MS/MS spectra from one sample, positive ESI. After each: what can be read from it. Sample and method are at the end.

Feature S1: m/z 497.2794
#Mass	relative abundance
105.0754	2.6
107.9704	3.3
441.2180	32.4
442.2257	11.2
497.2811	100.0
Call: [M+H]+ of C24H40N4O5S; best candidate, uncertain: Cc1c(C)c(S(=O)(=O)NC(N)=NCCCC(N)C(=O)OC(C)(C)C)c(C)c2c1OC(C)(C)CC2. A better scan would help confirm this. Estimated probability 0.60. Observed at 340 s.
Candidates for C24H40N4O5S [M+H]+, with the chance of each: Cc1c(C)c(S(=O)(=O)NC(N)=NCCCC(N)C(=O)OC(C)(C)C)c(C)c2c1OC(C)(C)CC2, p=0.60; not listed, p=0.40
Annotated peaks: 497.2811 C24H41N4O5S+ precursor; 442.2257 C20H34N4O5S+•; 441.2180 C20H33N4O5S+

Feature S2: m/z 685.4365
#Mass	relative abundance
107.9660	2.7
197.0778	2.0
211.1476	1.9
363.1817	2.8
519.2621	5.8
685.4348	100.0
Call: [M+Na]+ of C42H63O4P; best candidate, uncertain: Tris(2,4-di-tert-butylphenyl)phosphate, CC(C)(C)c1ccc(OP(=O)(Oc2ccc(C(C)(C)C)cc2C(C)(C)C)Oc2ccc(C(C)(C)C)cc2C(C)(C)C)c(C(C)(C)C)c1. This ion alone may not settle the call. Estimated probability 0.68. Observed at 395 s.
Annotated peaks: 685.4348 C42H63NaO4P+ precursor; 519.2621 C30H41NaO4P+

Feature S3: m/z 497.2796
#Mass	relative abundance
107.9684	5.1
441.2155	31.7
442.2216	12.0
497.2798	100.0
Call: [M+H]+ of C24H40N4O5S; best candidate, uncertain: Cc1c(C)c(S(=O)(=O)NC(N)=NCCCC(N)C(=O)OC(C)(C)C)c(C)c2c1OC(C)(C)CC2. A better scan would help confirm this. Estimated probability 0.62. Observed at 344 s.
Candidates for C24H40N4O5S [M+H]+, with the chance of each: Cc1c(C)c(S(=O)(=O)NC(N)=NCCCC(N)C(=O)OC(C)(C)C)c(C)c2c1OC(C)(C)CC2, p=0.62; not listed, p=0.38
Annotated peaks: 497.2798 C24H41N4O5S+ precursor; 441.2155 C20H33N4O5S+

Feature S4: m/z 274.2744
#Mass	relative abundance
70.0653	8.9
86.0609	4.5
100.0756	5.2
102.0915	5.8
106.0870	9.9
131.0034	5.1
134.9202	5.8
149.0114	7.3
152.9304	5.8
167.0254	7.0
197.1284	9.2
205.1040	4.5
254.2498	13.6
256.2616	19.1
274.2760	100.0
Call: Ion formula C16H36NO2+; adduct and structure open. Observed at 259 s.

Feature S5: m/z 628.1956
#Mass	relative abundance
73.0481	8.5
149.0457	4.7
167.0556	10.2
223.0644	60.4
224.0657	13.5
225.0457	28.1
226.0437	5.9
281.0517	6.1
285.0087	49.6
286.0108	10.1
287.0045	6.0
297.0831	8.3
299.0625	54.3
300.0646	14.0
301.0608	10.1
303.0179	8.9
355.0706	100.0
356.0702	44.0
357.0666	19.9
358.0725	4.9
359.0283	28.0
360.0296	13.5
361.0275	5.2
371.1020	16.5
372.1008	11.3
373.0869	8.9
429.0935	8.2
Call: Reads as siloxane background ion. Estimated probability 0.95. Observed at 393 s.

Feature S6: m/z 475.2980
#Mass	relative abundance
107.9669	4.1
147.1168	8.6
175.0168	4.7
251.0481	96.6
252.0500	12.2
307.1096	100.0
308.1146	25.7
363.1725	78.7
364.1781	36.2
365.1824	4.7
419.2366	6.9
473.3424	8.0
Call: Ion C28H44O4P+, likely [M+H]+ of C28H43O4P; structure open. Estimated probability 0.90. Observed at 338 s.
Candidates for C28H43O4P [M+H]+, with the chance of each: bis(2,4-ditert-butylphenyl) hydrogen phosphate, CC(C)(C)c1ccc(OP(=O)(O)Oc2ccc(C(C)(C)C)cc2C(C)(C)C)c(C(C)(C)C)c1, p=0.30; bis(2,6-ditert-butylphenyl) hydrogen phosphate, CC(C)(C)c1cccc(C(C)(C)C)c1OP(=O)(O)Oc1c(C(C)(C)C)cccc1C(C)(C)C, p=0.07; CC(C)(C)CC(C)(C)c1ccc(OP(=O)(O)Oc2ccc(C(C)(C)CC(C)(C)C)cc2)cc1, p=0.04; bis(3,5-ditert-butylphenyl) hydrogen phosphate, CC(C)(C)c1cc(OP(=O)(O)Oc2cc(C(C)(C)C)cc(C(C)(C)C)c2)cc(C(C)(C)C)c1, p=0.03; not listed, p=0.56
Annotated peaks: 419.2366 C24H36O4P+; 363.1725 C20H28O4P+; 307.1096 C16H20O4P+; 175.0168 C6H8O4P+; 147.1168 C11H15+

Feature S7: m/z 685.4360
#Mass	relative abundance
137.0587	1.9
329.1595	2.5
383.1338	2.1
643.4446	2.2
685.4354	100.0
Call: Tentative composition C42H63NaO4P+. This ion alone may not settle the call. Observed at 397 s.

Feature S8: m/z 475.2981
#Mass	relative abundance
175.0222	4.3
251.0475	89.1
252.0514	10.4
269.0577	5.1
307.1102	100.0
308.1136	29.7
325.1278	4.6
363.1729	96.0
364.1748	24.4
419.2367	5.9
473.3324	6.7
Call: Ion C28H44O4P+, likely [M+H]+ of C28H43O4P; structure open. Estimated probability 0.90. Observed at 344 s.
Candidates for C28H43O4P [M+H]+, with the chance of each: bis(2,4-ditert-butylphenyl) hydrogen phosphate, CC(C)(C)c1ccc(OP(=O)(O)Oc2ccc(C(C)(C)C)cc2C(C)(C)C)c(C(C)(C)C)c1, p=0.30; bis(2,6-ditert-butylphenyl) hydrogen phosphate, CC(C)(C)c1cccc(C(C)(C)C)c1OP(=O)(O)Oc1c(C(C)(C)C)cccc1C(C)(C)C, p=0.07; CC(C)(C)CC(C)(C)c1ccc(OP(=O)(O)Oc2ccc(C(C)(C)CC(C)(C)C)cc2)cc1, p=0.04; bis(3,5-ditert-butylphenyl) hydrogen phosphate, CC(C)(C)c1cc(OP(=O)(O)Oc2cc(C(C)(C)C)cc(C(C)(C)C)c2)cc(C(C)(C)C)c1, p=0.03; not listed, p=0.56
Annotated peaks: 419.2367 C24H36O4P+; 363.1729 C20H28O4P+; 307.1102 C16H20O4P+; 251.0475 C12H12O4P+

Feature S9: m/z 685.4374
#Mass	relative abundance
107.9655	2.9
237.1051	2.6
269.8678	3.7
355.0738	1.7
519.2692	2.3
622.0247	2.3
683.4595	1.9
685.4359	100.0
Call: Tentative composition C42H63NaO4P+. This ion alone may not settle the call. Observed at 403 s.

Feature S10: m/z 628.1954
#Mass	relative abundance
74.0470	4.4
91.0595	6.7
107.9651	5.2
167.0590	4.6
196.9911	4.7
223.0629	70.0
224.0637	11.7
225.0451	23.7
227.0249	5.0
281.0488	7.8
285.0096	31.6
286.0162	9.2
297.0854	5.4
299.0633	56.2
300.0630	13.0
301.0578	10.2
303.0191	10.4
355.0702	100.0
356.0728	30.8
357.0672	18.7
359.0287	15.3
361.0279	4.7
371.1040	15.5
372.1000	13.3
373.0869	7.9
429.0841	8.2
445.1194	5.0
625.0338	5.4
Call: Reads as siloxane background ion. Estimated probability 0.95. Observed at 396 s.

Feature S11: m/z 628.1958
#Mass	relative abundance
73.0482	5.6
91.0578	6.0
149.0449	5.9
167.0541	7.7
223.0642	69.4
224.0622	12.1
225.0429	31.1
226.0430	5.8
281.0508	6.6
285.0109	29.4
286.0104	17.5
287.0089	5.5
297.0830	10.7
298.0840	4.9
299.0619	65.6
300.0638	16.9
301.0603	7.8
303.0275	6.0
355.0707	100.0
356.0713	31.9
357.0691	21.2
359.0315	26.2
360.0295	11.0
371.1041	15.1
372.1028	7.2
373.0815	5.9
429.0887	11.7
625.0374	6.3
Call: Reads as siloxane background ion. Estimated probability 0.95. Observed at 390 s.

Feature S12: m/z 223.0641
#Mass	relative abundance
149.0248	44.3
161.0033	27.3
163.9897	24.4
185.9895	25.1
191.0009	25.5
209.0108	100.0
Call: Reads as iron adduct ion (FeC8H18NONa+). A better scan would help confirm this. Estimated probability 0.70. Observed at 244 s.

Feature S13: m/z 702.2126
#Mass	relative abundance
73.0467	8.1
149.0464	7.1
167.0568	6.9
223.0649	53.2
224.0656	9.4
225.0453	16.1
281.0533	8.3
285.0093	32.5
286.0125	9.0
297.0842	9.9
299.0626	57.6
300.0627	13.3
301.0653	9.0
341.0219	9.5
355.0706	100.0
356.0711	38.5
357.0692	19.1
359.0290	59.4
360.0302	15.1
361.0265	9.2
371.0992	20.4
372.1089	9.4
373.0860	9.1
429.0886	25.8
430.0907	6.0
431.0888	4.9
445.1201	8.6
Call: Reads as siloxane background ion. Estimated probability 0.95. Observed at 408 s.

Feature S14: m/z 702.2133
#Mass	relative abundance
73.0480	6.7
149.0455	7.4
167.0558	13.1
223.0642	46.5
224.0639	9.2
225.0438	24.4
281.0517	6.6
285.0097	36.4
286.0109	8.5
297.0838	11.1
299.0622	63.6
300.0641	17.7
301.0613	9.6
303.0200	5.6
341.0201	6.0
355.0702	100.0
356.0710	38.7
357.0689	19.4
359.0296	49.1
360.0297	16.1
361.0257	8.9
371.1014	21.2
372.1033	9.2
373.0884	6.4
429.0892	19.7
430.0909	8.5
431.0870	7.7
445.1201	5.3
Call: Reads as siloxane background ion. Estimated probability 0.95. Observed at 411 s.

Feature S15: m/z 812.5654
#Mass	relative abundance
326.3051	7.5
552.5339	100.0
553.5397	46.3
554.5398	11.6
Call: Ion C41H83NO12P+, likely [M+H]+ of C41H82NO12P; structure open. Estimated probability 0.84. Observed at 365 s.
Annotated peaks: 552.5339 C35H70NO3+; 326.3051 C20H40NO2+

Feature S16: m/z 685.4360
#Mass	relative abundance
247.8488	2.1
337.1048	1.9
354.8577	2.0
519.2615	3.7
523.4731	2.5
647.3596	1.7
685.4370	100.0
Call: Ion formula C42H63NaO4P+; adduct and structure open. This ion alone may not settle the call. Observed at 400 s.

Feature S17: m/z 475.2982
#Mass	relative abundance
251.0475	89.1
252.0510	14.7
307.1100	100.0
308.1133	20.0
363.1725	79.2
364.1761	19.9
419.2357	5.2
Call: Ion C28H44O4P+, likely [M+H]+ of C28H43O4P; structure open. Estimated probability 0.90. Observed at 340 s.
Candidates for C28H43O4P [M+H]+, with the chance of each: bis(2,4-ditert-butylphenyl) hydrogen phosphate, CC(C)(C)c1ccc(OP(=O)(O)Oc2ccc(C(C)(C)C)cc2C(C)(C)C)c(C(C)(C)C)c1, p=0.30; bis(2,6-ditert-butylphenyl) hydrogen phosphate, CC(C)(C)c1cccc(C(C)(C)C)c1OP(=O)(O)Oc1c(C(C)(C)C)cccc1C(C)(C)C, p=0.07; CC(C)(C)CC(C)(C)c1ccc(OP(=O)(O)Oc2ccc(C(C)(C)CC(C)(C)C)cc2)cc1, p=0.04; bis(3,5-ditert-butylphenyl) hydrogen phosphate, CC(C)(C)c1cc(OP(=O)(O)Oc2cc(C(C)(C)C)cc(C(C)(C)C)c2)cc(C(C)(C)C)c1, p=0.03; not listed, p=0.56
Annotated peaks: 419.2357 C24H36O4P+; 363.1725 C20H28O4P+; 307.1100 C16H20O4P+; 251.0475 C12H12O4P+

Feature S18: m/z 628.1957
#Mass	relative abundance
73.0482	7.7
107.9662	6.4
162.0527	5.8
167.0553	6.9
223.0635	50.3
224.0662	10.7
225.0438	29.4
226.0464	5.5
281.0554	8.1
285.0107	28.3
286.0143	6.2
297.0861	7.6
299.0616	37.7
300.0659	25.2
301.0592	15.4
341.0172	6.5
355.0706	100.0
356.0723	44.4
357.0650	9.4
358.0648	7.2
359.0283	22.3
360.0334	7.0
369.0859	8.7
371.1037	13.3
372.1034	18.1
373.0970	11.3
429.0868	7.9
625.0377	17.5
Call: Reads as siloxane background ion. Estimated probability 0.95. Observed at 388 s.

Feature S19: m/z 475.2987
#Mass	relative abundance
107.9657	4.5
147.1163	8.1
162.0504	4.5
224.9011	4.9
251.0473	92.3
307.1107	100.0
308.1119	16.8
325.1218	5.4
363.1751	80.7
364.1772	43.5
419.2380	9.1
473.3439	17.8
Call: Ion C28H44O4P+, likely [M+H]+ of C28H43O4P; structure open. Estimated probability 0.89. Observed at 336 s.
Candidates for C28H43O4P [M+H]+, with the chance of each: bis(2,4-ditert-butylphenyl) hydrogen phosphate, CC(C)(C)c1ccc(OP(=O)(O)Oc2ccc(C(C)(C)C)cc2C(C)(C)C)c(C(C)(C)C)c1, p=0.30; bis(2,6-ditert-butylphenyl) hydrogen phosphate, CC(C)(C)c1cccc(C(C)(C)C)c1OP(=O)(O)Oc1c(C(C)(C)C)cccc1C(C)(C)C, p=0.07; CC(C)(C)CC(C)(C)c1ccc(OP(=O)(O)Oc2ccc(C(C)(C)CC(C)(C)C)cc2)cc1, p=0.04; bis(3,5-ditert-butylphenyl) hydrogen phosphate, CC(C)(C)c1cc(OP(=O)(O)Oc2cc(C(C)(C)C)cc(C(C)(C)C)c2)cc(C(C)(C)C)c1, p=0.03; not listed, p=0.56
Annotated peaks: 419.2380 C24H36O4P+; 363.1751 C20H28O4P+; 307.1107 C16H20O4P+; 251.0473 C12H12O4P+; 147.1163 C11H15+

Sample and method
Instrument: impact HD
Study design: Four human gut bacteria were grown anaerobically for 48 h in diluted BHI medium, some with a mix of reference chemical compounds added. Extracts were analysed by LC-MS/MS to find microbial biotransformation of the compounds. Uninoculated medium controls are included.
Run type: blank
Title: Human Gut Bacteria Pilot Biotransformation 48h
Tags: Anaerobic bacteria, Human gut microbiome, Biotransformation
